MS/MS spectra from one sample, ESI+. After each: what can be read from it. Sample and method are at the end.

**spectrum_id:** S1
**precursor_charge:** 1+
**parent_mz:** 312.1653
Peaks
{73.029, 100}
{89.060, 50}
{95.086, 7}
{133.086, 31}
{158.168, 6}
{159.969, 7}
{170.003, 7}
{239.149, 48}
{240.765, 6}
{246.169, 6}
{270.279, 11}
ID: Ion C12H26NO8+, likely [M+NH4]+ of C12H22O8; structure open. This scan alone may not settle the call. tR 9.6 min.
Assigned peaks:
73.029 C3H5O2+
89.060 C4H9O2+
95.086 C7H11+
133.086 C6H13O3+
239.149 C10H23O6+ (C2H3NO2 lost)
Candidates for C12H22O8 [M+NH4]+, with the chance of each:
O=COCCOCCOCCOCCOCCOC=O (in silico) 0.12
O=C(O)CCOCCOCCOCCOCCC(=O)O 0.04
not listed 0.84

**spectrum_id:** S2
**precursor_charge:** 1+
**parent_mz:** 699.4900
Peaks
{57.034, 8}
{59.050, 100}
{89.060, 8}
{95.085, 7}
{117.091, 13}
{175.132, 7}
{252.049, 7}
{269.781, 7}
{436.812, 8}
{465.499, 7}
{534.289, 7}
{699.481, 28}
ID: By mass alone: 95.085 C7H11+, 89.060 C4H9O2+, 59.050 C3H7O+, 57.034 C3H5O+. Tentative formulas, best first: C35H71O13+ (65% of fragment height). tR 9.6 min.

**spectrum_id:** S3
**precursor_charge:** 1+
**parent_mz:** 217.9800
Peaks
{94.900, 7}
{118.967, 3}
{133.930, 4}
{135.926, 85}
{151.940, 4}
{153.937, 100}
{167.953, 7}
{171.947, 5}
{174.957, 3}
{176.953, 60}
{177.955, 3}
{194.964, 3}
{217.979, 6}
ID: Likely inorganic or metal-containing ion. tR 9.6 min.

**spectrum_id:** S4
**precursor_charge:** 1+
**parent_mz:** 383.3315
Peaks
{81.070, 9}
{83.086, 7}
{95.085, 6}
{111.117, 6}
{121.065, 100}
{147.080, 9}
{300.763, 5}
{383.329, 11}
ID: Ion formula probably C27H43O+. This scan alone may not settle the call. tR 9.6 min.
Assigned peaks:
81.070 C6H9+
83.086 C6H11+
95.085 C7H11+
111.117 C8H15+
121.065 C8H9O+
147.080 C10H11O+
383.329 C27H43O+ (precursor)
Candidates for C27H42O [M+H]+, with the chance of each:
3,5-cholestadien-7-one, CC(C)CCCC(C)C1CCC2C3C(=O)C=C4C=CCCC4(C)C3CCC12C 0.11
CC(C)CCCC(C)C1CCC2C3=CC=C4CC(=O)CCC4(C)C3CCC21C 0.10
not listed 0.79

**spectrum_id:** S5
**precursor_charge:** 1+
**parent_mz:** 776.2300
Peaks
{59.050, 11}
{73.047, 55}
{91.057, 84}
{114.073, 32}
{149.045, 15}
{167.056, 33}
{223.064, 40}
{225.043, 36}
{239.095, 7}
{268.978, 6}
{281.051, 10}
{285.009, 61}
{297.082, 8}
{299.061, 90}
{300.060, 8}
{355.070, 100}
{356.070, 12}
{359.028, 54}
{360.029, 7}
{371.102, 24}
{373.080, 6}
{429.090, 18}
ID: Likely siloxane background ion. tR 9.6 min.

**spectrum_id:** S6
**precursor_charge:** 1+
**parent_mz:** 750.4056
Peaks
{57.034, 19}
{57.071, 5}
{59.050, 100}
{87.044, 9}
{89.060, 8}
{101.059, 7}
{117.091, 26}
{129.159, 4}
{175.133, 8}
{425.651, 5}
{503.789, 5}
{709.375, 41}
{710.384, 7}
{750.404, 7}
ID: By mass alone: 117.091 C6H13O2+, 89.060 C4H9O2+, 87.044 C4H7O2+, 59.050 C3H7O+, 57.034 C3H5O+. Tentative formulas, best first: C37H61NNaO13+ (86% of fragment height). tR 9.6 min.

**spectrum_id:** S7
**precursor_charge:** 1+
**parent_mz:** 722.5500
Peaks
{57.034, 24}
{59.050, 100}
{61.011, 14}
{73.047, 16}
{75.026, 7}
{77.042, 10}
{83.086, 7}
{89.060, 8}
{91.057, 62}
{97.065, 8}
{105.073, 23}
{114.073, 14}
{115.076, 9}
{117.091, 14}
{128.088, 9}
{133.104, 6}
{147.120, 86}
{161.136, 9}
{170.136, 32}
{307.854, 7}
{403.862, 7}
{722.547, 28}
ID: Ion formula probably C40H77NNaO8+. Another ion of the same compound would help confirm this. Much of the strong signal is not assigned to this ion. tR 9.7 min.

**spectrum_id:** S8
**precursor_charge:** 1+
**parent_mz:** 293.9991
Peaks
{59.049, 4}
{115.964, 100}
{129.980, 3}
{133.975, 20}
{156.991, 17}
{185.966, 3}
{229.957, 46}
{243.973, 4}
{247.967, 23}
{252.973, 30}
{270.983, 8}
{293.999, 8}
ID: Likely inorganic or metal-containing ion. tR 9.7 min.

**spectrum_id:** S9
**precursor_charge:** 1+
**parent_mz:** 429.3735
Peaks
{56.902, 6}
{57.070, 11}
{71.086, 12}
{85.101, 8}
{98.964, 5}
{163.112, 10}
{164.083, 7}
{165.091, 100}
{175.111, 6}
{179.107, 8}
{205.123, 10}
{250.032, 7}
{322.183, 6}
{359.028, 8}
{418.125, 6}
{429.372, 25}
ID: Ion formula probably C29H49O2+. Class: Prenol lipids. tR 9.7 min.
Assigned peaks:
57.070 C4H9+
71.086 C5H11+
85.101 C6H13+
163.112 C11H15O+
165.091 C10H13O2+
175.111 C12H15O+
179.107 C11H15O2+
429.372 C29H49O2+ (precursor)
Candidates, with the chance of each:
Cc1c(C)c2c(c(C)c1O)CCC(C)(C=CCC(C)CCCC(C)CCCC(C)C)O2 as [M+H]+ 0.20
13-hydroxy-alpha-tocopherol, Cc1c(C)c2c(c(C)c1O)CCC(C)(CCCC(C)CCCC(C)CCCC(C)CO)O2 as [M+H-H2O]+ 0.04
Cc1c(C)c2c(c(C)c1O)CCC(C)(CCCC(C)CCCC(C)CCCC(C)(C)O)O2 as [M+H-H2O]+ 0.03
Cc1c(C)c2c(c(C)c1O)CCC(C)(CCCC(C)CCCC(C)CCC1CC1C)O2 as [M+H]+ 0.03
not listed 0.70

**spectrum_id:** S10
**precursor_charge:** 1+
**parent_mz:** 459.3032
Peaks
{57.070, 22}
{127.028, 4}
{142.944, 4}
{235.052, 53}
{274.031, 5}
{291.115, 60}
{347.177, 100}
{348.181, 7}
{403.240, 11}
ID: Ion C28H44O3P+, likely [M+H]+ of C28H43O3P; structure open. Class: Benzene and substituted derivatives. tR 9.7 min.
Assigned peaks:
57.070 C4H9+
235.052 C12H12O3P+
291.115 C16H20O3P+
347.177 C20H28O3P+
403.240 C24H36O3P+ (C4H8 lost)
Candidates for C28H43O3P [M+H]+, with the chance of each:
bis(2,4-ditert-butylphenyl) hydrogen phosphite, CC(C)(C)c1ccc(OP(O)Oc2ccc(C(C)(C)C)cc2C(C)(C)C)c(C(C)(C)C)c1 0.30
bis(3,5-ditert-butylphenyl) hydrogen phosphite, CC(C)(C)c1cc(OP(O)Oc2cc(C(C)(C)C)cc(C(C)(C)C)c2)cc(C(C)(C)C)c1 0.03
bis(3,4-ditert-butylphenyl) hydrogen phosphite, CC(C)(C)c1ccc(OP(O)Oc2ccc(C(C)(C)C)c(C(C)(C)C)c2)cc1C(C)(C)C 0.03
not listed 0.64

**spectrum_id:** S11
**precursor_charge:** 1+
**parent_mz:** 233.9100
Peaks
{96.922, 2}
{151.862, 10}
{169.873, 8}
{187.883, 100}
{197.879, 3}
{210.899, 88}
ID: Likely inorganic or metal-containing ion. tR 9.7 min.

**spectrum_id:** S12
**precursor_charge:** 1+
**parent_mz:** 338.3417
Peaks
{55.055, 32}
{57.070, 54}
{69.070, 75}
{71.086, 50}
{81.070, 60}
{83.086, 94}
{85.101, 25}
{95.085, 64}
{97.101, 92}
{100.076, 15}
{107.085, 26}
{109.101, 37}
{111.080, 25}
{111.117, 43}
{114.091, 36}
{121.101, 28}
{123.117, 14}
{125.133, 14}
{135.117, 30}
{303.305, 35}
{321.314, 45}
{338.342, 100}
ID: Ion C22H44NO+, likely [M+H]+ of C22H43NO; structure open. Class: Fatty Acyls. tR 9.7 min.
Assigned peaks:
55.055 C4H7+
57.070 C4H9+
69.070 C5H9+
71.086 C5H11+
81.070 C6H9+
83.086 C6H11+
85.101 C6H13+
95.085 C7H11+
97.101 C7H13+
100.076 C5H10NO+
107.085 C8H11+
109.101 C8H13+
111.080 C7H11O+
111.117 C8H15+
114.091 C6H12NO+
121.101 C9H13+
123.117 C9H15+
125.133 C9H17+
135.117 C10H15+
303.305 C22H39+ (H2O + NH3 lost)
321.314 C22H41O+ (NH3 lost)
338.342 C22H44NO+ (precursor)

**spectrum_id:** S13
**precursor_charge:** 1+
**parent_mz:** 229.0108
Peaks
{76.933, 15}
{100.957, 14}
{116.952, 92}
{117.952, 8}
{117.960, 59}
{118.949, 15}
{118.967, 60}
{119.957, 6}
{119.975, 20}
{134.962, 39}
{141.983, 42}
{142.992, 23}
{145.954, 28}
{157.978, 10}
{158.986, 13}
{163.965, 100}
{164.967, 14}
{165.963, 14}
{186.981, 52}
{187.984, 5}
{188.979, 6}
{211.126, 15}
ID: Likely inorganic or metal-containing ion. tR 9.7 min.

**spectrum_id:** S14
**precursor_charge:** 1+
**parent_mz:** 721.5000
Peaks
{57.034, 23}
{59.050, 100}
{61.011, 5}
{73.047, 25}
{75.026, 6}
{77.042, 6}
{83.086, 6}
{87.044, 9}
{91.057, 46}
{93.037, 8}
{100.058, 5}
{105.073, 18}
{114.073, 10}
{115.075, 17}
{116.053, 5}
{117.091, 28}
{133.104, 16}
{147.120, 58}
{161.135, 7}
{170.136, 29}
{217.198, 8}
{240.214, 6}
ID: Ion formula probably C40H74KO8+. Another ion of the same compound would help confirm this. Much of the strong signal is not assigned to this ion. tR 9.7 min.

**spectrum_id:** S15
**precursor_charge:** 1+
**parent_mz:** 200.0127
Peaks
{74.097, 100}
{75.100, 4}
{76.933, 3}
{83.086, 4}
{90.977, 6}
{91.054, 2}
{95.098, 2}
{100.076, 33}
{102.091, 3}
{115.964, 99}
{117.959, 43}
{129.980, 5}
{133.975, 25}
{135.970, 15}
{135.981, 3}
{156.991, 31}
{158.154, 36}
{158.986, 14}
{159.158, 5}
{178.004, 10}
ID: Likely inorganic or metal-containing ion. tR 9.8 min.

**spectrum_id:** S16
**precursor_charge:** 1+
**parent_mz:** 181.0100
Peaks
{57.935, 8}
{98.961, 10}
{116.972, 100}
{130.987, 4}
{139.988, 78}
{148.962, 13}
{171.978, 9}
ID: Likely inorganic or metal-containing ion. tR 9.8 min.

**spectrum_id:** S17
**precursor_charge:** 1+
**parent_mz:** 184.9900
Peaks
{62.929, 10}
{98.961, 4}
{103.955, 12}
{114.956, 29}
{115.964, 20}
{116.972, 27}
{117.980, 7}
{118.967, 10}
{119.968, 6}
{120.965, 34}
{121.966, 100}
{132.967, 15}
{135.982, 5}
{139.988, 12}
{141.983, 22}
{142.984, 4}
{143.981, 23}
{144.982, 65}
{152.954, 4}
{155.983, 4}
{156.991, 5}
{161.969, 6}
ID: Likely inorganic or metal-containing ion. tR 9.8 min.

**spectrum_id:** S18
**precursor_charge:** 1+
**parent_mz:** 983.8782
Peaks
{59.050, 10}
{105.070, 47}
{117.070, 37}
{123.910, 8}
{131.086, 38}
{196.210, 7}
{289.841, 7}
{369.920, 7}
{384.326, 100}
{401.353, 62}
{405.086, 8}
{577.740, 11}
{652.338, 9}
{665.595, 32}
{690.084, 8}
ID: By mass alone: 131.086 C10H11+, 117.070 C9H9+, 105.070 C8H9+, 59.050 C3H7O+. tR 9.9 min.

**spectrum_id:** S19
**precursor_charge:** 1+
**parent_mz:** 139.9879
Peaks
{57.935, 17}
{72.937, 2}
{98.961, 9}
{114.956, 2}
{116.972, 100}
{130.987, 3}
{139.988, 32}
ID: Likely inorganic or metal-containing ion. tR 9.9 min.

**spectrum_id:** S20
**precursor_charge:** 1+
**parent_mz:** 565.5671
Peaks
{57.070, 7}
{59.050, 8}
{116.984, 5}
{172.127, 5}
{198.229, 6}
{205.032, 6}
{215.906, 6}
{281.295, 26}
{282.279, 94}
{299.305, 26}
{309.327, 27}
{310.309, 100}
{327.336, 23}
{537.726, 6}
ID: [M+H]+ of C36H72N2O2; probably N-[2-(hexadecanoylamino)ethyl]octadecanamide, CCCCCCCCCCCCCCCCCC(=O)NCCNC(=O)CCCCCCCCCCCCCCC or a near isomer. tR 9.9 min.
Assigned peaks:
57.070 C4H9+
59.050 C3H7O+
281.295 C18H37N2+
282.279 C18H36NO+
299.305 C18H39N2O+
309.327 C20H41N2+
310.309 C20H40NO+
327.336 C20H43N2O+
Candidates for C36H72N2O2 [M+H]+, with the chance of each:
N-[2-(hexadecanoylamino)ethyl]octadecanamide, CCCCCCCCCCCCCCCCCC(=O)NCCNC(=O)CCCCCCCCCCCCCCC 0.72
not listed 0.28

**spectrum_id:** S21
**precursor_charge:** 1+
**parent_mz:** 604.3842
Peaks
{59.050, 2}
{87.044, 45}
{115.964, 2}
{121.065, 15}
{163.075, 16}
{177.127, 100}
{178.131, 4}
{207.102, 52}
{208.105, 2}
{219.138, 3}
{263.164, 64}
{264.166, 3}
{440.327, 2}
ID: [M+NH4]+ of C34H50O8, probably Cc1cc(CCC(=O)OCCOCCOCCOC(=O)CCc2cc(C)c(O)c(C(C)(C)C)c2)cc(C(C)(C)C)c1O. Class: Benzene and substituted derivatives. tR 9.9 min.
Assigned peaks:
87.044 C4H7O2+
121.065 C8H9O+
163.075 C10H11O2+
177.127 C12H17O+ from *Cc1cc(C)c(O)c(C(C)(C)C)c1
207.102 C12H15O3+
263.164 C16H23O3+ from *CCOC(=O)CCc1cc(C)c(O)c(C(C)(C)C)c1
Candidates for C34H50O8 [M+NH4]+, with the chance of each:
Cc1cc(CCC(=O)OCCOCCOCCOC(=O)CCc2cc(C)c(O)c(C(C)(C)C)c2)cc(C(C)(C)C)c1O 0.85
not listed 0.15

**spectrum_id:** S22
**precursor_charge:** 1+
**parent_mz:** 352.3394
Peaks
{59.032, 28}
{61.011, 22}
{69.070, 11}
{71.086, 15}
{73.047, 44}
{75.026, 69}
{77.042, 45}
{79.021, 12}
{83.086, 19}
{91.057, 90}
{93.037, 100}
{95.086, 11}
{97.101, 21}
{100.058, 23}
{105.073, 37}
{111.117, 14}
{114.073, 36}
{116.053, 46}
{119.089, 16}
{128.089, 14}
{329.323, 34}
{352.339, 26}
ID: By mass alone: 111.117 C8H15+, 97.101 C7H13+, 95.086 C7H11+, 83.086 C6H11+, 71.086 C5H11+, 69.070 C5H9+. tR 9.9 min.

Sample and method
Species: Mus musculus
Instrument: Q Exactive
Method: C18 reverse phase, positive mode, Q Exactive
Material: serum
Strain: C57BL/6N
Treatment: sleep deprivation
Extract: methanol-water (4:1)
Study: ONR Primary - plasma
